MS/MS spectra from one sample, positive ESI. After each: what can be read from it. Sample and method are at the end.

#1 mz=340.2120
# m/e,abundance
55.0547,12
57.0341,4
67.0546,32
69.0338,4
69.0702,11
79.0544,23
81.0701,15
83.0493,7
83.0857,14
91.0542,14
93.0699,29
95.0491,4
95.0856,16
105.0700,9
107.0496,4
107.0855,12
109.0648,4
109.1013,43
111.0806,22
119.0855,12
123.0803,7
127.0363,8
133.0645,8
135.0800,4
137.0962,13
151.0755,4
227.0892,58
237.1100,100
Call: Ion C18H30NO5+, likely [M+NH4]+ of C18H26O5; structure open. tR 192 s.
Fragment ions: 137.0962 C9H13O+; 135.0800 C9H11O+; 133.0645 C9H9O+; 123.0803 C8H11O+; 119.0855 C9H11+; 111.0806 C7H11O+; 109.1013 C8H13+; 109.0648 C7H9O+; 107.0855 C8H11+; 105.0700 C8H9+; 95.0856 C7H11+; 93.0699 C7H9+; 91.0542 C7H7+; 83.0857 C6H11+; 83.0493 C5H7O+; 81.0701 C6H9+; 79.0544 C6H7+; 69.0702 C5H9+; 67.0546 C5H7+; 55.0547 C4H7+

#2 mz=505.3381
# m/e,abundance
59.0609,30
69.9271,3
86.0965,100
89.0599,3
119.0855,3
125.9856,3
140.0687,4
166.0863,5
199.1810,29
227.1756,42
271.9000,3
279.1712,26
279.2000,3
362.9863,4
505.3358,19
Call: Tentatively CC(C)CC(N)C(=O)NC(CC(C)C)C(=O)NC(CC(C)C)C(=O)NC(Cc1ccccc1)C(=O)O or a related isomer (C27H44N4O5, [M+H]+). tR 195 s.
Candidates for C27H44N4O5 [M+H]+, with the chance of each: CC(C)CC(N)C(=O)NC(CC(C)C)C(=O)NC(CC(C)C)C(=O)NC(Cc1ccccc1)C(=O)O 0.07; CCC(C)C(N)C(=O)NC(C(=O)NC(C(=O)NC(Cc1ccccc1)C(=O)O)C(C)CC)C(C)CC 0.06; none of these 0.87
Fragment ions: 505.3358 C27H45N4O5+ (precursor); 279.1712 C15H23N2O3+; 227.1756 C12H23N2O2+; 199.1810 C11H23N2O+; 166.0863 C9H12NO2+; 86.0965 C5H12N+; 59.0609 C2H7N2+

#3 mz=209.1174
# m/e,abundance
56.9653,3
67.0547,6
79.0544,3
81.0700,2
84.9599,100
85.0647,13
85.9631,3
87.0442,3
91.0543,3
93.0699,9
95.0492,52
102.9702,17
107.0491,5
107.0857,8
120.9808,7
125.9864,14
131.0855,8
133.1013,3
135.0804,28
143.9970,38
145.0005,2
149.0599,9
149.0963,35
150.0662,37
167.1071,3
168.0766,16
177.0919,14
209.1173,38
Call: The ion is C12H17O3+. A better scan would help confirm this. tR 199 s.

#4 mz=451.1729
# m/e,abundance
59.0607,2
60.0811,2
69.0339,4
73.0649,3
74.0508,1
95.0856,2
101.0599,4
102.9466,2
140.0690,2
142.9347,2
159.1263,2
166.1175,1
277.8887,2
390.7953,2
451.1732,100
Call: Ion formula probably C24H28NaO7+. Another ion of the same compound would help confirm this. tR 200 s.

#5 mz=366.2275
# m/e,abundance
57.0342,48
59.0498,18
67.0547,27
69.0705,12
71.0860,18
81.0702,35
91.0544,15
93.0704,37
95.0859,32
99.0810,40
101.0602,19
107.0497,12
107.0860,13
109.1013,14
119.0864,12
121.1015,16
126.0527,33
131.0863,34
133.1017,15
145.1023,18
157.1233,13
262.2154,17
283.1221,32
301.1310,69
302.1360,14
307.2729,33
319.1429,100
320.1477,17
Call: Small ions: 133.1017 C10H13+, 131.0863 C10H11+, 121.1015 C9H13+, 119.0864 C9H11+, 109.1013 C8H13+, 107.0860 C8H11+, 107.0497 C7H7O+, 101.0602 C5H9O2+, 99.0810 C6H11O+, 95.0859 C7H11+, 93.0704 C7H9+, 91.0544 C7H7+, 81.0702 C6H9+, 71.0860 C5H11+, 69.0705 C5H9+, 67.0547 C5H7+, 59.0498 C3H7O+, 57.0342 C3H5O+. No formula scored well. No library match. tR 204 s.

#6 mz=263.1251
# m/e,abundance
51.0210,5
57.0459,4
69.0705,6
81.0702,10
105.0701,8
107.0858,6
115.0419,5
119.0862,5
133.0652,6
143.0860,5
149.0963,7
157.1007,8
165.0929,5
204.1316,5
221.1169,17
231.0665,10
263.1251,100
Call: Ion C13H20NaO4+, likely [M+Na]+ of C13H20O4; structure open. A better scan would help confirm this. tR 206 s.
Fragment ions: 263.1251 C13H20NaO4+ (precursor); 221.1169 C13H17O3+ loss of H3NaO; 157.1007 C12H13+; 149.0963 C10H13O+; 143.0860 C11H11+; 133.0652 C9H9O+; 119.0862 C9H11+; 107.0858 C8H11+; 105.0701 C8H9+; 81.0702 C6H9+; 69.0705 C5H9+

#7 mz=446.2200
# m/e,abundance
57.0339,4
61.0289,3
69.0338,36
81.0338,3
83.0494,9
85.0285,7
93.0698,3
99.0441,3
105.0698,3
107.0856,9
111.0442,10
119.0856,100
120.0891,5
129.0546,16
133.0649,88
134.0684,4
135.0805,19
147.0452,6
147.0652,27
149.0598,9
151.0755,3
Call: Small ions: 119.0856 C9H11+, 111.0442 C6H7O2+, 107.0856 C8H11+, 85.0285 C4H5O2+, 83.0494 C5H7O+, 69.0338 C4H5O+. No formula scored well. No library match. tR 208 s.

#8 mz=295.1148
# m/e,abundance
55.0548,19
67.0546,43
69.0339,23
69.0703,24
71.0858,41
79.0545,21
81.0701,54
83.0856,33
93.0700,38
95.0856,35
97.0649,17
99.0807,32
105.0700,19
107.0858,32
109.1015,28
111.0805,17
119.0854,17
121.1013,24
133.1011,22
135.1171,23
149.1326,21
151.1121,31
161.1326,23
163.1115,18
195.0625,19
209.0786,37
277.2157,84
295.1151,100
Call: The ion is C13H20NaO6+. Another ion of the same compound would help confirm this. tR 208 s.
Fragment ions: 295.1151 C13H20NaO6+ (precursor); 209.0786 C9H14NaO4+ loss of C4H6O2; 195.0625 C8H12NaO4+; 163.1115 C11H15O+; 151.1121 C10H15O+; 149.1326 C11H17+; 135.1171 C10H15+; 133.1011 C10H13+; 121.1013 C9H13+; 119.0854 C9H11+; 111.0805 C7H11O+; 109.1015 C8H13+; 107.0858 C8H11+; 105.0700 C8H9+; 99.0807 C6H11O+; 97.0649 C6H9O+; 95.0856 C7H11+; 93.0700 C7H9+; 83.0856 C6H11+; 81.0701 C6H9+; 79.0545 C6H7+; 71.0858 C5H11+; 69.0703 C5H9+; 69.0339 C4H5O+; 67.0546 C5H7+; 55.0548 C4H7+

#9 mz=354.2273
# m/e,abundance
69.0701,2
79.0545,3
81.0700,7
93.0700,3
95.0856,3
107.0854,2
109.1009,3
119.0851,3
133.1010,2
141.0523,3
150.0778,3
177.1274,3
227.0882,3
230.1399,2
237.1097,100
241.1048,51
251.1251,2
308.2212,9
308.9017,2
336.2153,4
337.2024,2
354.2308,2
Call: Ion formula probably C19H32NO5+. Much of the strong signal is not assigned to this ion. tR 209 s.

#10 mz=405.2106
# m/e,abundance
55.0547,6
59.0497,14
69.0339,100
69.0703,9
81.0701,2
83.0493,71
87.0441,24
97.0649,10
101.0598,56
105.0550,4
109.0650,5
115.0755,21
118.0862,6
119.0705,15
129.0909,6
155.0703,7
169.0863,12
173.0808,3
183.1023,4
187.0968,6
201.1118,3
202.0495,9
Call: Ion formula probably C19H33O9+. tR 214 s.
Fragment ions: 187.0968 C9H15O4+; 183.1023 C10H15O3+; 169.0863 C9H13O3+; 155.0703 C8H11O3+; 129.0909 C7H13O2+; 119.0705 C5H11O3+; 115.0755 C6H11O2+; 109.0650 C7H9O+; 105.0550 C4H9O3+; 101.0598 C5H9O2+; 97.0649 C6H9O+; 87.0441 C4H7O2+; 83.0493 C5H7O+; 69.0703 C5H9+; 69.0339 C4H5O+; 59.0497 C3H7O+; 55.0547 C4H7+

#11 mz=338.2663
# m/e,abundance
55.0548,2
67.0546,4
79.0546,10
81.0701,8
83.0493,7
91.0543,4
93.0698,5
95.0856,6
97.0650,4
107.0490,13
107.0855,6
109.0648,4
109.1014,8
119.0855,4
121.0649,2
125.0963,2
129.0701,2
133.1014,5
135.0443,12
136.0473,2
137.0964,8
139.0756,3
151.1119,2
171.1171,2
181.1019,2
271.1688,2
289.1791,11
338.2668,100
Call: Ion formula probably C18H37NNaO3+. Another ion of the same compound would help confirm this. tR 219 s.
Fragment ions: 338.2668 C18H37NNaO3+ (precursor); 151.1119 C10H15O+; 139.0756 C8H11O2+; 137.0964 C9H13O+; 133.1014 C10H13+; 125.0963 C8H13O+; 121.0649 C8H9O+; 119.0855 C9H11+; 109.1014 C8H13+; 109.0648 C7H9O+; 107.0855 C8H11+; 107.0490 C7H7O+; 97.0650 C6H9O+; 95.0856 C7H11+; 93.0698 C7H9+; 91.0543 C7H7+; 83.0493 C5H7O+; 81.0701 C6H9+; 79.0546 C6H7+; 67.0546 C5H7+; 55.0548 C4H7+

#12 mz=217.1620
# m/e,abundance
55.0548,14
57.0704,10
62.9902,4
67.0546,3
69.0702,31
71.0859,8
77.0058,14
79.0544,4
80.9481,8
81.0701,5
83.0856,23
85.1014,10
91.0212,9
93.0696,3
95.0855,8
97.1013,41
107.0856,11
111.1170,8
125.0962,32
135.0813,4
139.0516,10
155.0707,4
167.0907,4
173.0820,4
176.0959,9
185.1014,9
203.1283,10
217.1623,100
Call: Ion C12H25OS+, likely [M+H]+ of C12H24OS; structure open. tR 220 s.
Candidates for C12H24OS [M+H]+, with the chance of each: CCCCCCCCCCCC=S=O (in silico) 0.10; none of these 0.90
Fragment ions: 217.1623 C12H25OS+ (precursor); 125.0962 C8H13O+ loss of C4H12S; 111.1170 C8H15+; 107.0856 C8H11+; 97.1013 C7H13+; 95.0855 C7H11+; 93.0696 C7H9+; 91.0212 C3H7OS+; 85.1014 C6H13+; 83.0856 C6H11+; 81.0701 C6H9+; 79.0544 C6H7+; 77.0058 C2H5OS+; 71.0859 C5H11+; 69.0702 C5H9+; 67.0546 C5H7+; 62.9902 CH3OS+; 57.0704 C4H9+; 55.0548 C4H7+

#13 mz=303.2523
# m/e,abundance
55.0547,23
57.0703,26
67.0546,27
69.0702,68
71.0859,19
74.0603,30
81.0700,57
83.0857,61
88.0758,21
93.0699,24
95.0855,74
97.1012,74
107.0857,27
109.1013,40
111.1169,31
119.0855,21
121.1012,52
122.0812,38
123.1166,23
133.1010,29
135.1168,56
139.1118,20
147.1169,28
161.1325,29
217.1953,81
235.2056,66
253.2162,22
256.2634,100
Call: Ion C17H35O4+, likely [M+H]+ of C17H34O4; structure open. Likely class: Fatty Acyls. tR 224 s.
Candidates for C17H34O4 [M+H]+, with the chance of each: methyl 10,16-dihydroxyhexadecanoate, COC(=O)CCCCCCCCC(O)CCCCCCO 0.28; methyl 9,16-dihydroxyhexadecanoate, COC(=O)CCCCCCCC(O)CCCCCCCO 0.14; methyl 7,16-dihydroxyhexadecanoate, COC(=O)CCCCCC(O)CCCCCCCCCO 0.04; methyl 8,16-dihydroxyhexadecanoate, COC(=O)CCCCCCC(O)CCCCCCCCO 0.03; none of these 0.51
Fragment ions: 253.2162 C16H29O2+ loss of CH6O2; 235.2056 C16H27O+ loss of CH8O3; 217.1953 C16H25+ loss of CH10O4; 161.1325 C12H17+; 147.1169 C11H15+; 139.1118 C9H15O+; 135.1168 C10H15+; 133.1010 C10H13+; 123.1166 C9H15+; 121.1012 C9H13+; 119.0855 C9H11+; 111.1169 C8H15+; 109.1013 C8H13+; 107.0857 C8H11+; 97.1012 C7H13+; 95.0855 C7H11+; 93.0699 C7H9+; 83.0857 C6H11+; 81.0700 C6H9+; 71.0859 C5H11+; 69.0702 C5H9+; 67.0546 C5H7+; 57.0703 C4H9+; 55.0547 C4H7+

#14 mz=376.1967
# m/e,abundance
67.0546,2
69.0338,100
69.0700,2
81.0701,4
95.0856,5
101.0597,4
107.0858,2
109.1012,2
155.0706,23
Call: Formula candidates: C17H30NO8+ 0.85. If right, neutral C17H26O8, [M+NH4]+. If C17H30NO8+: peaks explained: 155.0706 C8H11O3+, 101.0597 C5H9O2+, 95.0856 C7H11+, 81.0701 C6H9+, 69.0338 C4H5O+. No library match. tR 228 s.

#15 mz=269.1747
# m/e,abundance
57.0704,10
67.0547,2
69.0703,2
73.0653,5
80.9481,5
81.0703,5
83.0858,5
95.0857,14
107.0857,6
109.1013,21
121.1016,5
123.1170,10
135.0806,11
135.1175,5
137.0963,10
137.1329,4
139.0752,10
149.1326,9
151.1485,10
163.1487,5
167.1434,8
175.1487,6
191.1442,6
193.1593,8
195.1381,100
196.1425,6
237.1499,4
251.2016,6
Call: Ion C15H25O4+, likely [M+H]+ of C15H24O4; structure open. tR 239 s.
Fragment ions: 237.1499 C14H21O3+ loss of CH4O; 195.1381 C12H19O2+ loss of C3H6O2; 193.1593 C13H21O+ loss of C2H4O3; 191.1442 C13H19O+ loss of C2H6O3; 175.1487 C13H19+ loss of C2H6O4; 167.1434 C11H19O+; 163.1487 C12H19+; 151.1485 C11H19+; 149.1326 C11H17+; 139.0752 C8H11O2+; 137.1329 C10H17+; 137.0963 C9H13O+; 135.1175 C10H15+; 135.0806 C9H11O+; 123.1170 C9H15+; 121.1016 C9H13+; 109.1013 C8H13+; 107.0857 C8H11+; 95.0857 C7H11+; 83.0858 C6H11+; 81.0703 C6H9+; 73.0653 C4H9O+; 57.0704 C4H9+

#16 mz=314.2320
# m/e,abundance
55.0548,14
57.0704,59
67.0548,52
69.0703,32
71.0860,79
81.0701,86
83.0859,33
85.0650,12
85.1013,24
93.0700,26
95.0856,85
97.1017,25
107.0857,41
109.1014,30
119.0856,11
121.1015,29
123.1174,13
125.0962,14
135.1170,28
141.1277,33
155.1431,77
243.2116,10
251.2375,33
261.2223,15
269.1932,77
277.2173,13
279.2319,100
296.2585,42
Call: Ion formula probably C17H32NO4+. tR 239 s.
Fragment ions: 155.1431 C10H19O+; 141.1277 C9H17O+; 135.1170 C10H15+; 125.0962 C8H13O+; 123.1174 C9H15+; 121.1015 C9H13+; 119.0856 C9H11+; 109.1014 C8H13+; 107.0857 C8H11+; 97.1017 C7H13+; 95.0856 C7H11+; 93.0700 C7H9+; 85.1013 C6H13+; 85.0650 C5H9O+; 83.0859 C6H11+; 81.0701 C6H9+; 71.0860 C5H11+; 69.0703 C5H9+; 67.0548 C5H7+; 57.0704 C4H9+; 55.0548 C4H7+

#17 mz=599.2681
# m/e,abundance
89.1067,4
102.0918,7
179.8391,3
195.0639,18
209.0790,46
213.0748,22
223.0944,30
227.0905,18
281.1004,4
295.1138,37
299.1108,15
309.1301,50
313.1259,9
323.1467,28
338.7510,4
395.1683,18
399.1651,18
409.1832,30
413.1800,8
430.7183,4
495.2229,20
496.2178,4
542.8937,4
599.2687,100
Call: Ion C27H44NaO13+, likely [M+Na]+ of C27H44O13; structure open. tR 242 s.
Fragment ions: 599.2687 C27H44NaO13+ (precursor); 409.1832 C19H30NaO8+; 399.1651 C19H27O9+; 323.1467 C15H24NaO6+; 313.1259 C13H22NaO7+; 309.1301 C14H22NaO6+; 299.1108 C12H20NaO7+; 281.1004 C12H18NaO6+; 227.0905 C11H15O5+; 223.0944 C10H16NaO4+; 213.0748 C10H13O5+; 209.0790 C9H14NaO4+; 195.0639 C8H12NaO4+

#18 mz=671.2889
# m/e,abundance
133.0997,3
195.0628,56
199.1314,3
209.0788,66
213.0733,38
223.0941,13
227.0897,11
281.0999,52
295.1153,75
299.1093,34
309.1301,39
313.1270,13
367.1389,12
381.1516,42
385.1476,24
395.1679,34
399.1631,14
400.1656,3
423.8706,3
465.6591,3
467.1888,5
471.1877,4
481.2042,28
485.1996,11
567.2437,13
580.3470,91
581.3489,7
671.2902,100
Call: Ion C30H48NaO15+, likely [M+Na]+ of C30H48O15; structure open. Likely class: Carboxylic acids and derivatives. tR 244 s.
Fragment ions: 671.2902 C30H48NaO15+ (precursor); 481.2042 C22H34NaO10+; 471.1877 C22H31O11+; 467.1888 C21H32NaO10+; 395.1679 C18H28NaO8+; 385.1476 C16H26NaO9+; 381.1516 C17H26NaO8+; 367.1389 C18H23O8+; 309.1301 C14H22NaO6+; 299.1093 C12H20NaO7+; 295.1153 C13H20NaO6+; 281.0999 C12H18NaO6+; 227.0897 C9H16NaO5+; 223.0941 C10H16NaO4+; 213.0733 C8H14NaO5+; 209.0788 C9H14NaO4+; 195.0628 C8H12NaO4+

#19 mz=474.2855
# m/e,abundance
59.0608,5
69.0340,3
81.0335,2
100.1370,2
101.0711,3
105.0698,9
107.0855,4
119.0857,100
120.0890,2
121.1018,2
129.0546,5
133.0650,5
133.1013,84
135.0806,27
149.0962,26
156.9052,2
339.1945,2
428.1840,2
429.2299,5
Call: Ion formula probably C27H40NO6+. tR 248 s.
Fragment ions: 149.0962 C10H13O+; 135.0806 C9H11O+; 133.1013 C10H13+; 133.0650 C9H9O+; 129.0546 C6H9O3+; 119.0857 C9H11+; 105.0698 C8H9+

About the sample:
Source given for the study: environmental samples
MS platform: Q Exactive
Preparation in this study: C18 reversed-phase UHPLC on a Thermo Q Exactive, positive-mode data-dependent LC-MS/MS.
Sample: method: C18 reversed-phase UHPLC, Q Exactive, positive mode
Project: EMP 500 Metabolomics
Keywords: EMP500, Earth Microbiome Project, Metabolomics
